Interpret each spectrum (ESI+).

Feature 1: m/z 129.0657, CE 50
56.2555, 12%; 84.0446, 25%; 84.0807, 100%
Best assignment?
Tentative composition C5H9N2O2+. Some main peaks are unassigned, so the spectrum may be mixed. The spectrum may be mixed. Elutes at 0.2 min.

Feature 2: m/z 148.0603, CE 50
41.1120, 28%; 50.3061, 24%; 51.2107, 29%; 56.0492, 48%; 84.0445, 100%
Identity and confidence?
Likely glutamic acid, NC(CCC(=O)O)C(=O)O or a close isomer (C5H9NO4, [M+H]+). Likely class: Carboxylic acids and derivatives. Confidence 0.75. The spectrum may be mixed. Elutes at 0.8 min.
Ranked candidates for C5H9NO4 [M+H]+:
- glutamic acid, NC(CCC(=O)O)C(=O)O: 0.46
- other: 0.54

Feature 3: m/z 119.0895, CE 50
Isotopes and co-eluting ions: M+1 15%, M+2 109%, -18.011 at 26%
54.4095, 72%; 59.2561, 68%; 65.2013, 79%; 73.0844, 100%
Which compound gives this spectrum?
Tentative composition C5H12NO2+. What was isolated is the M+1 isotope of that ion. Elutes at 0.8 min.

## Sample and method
Source: Escherichia coli
MS platform: Thermo Orbitrap Exploris 240
Sample metadata: material: culture supernatant; time: 4 h; dose: 4x MIC; strain: clinical isolate
Study: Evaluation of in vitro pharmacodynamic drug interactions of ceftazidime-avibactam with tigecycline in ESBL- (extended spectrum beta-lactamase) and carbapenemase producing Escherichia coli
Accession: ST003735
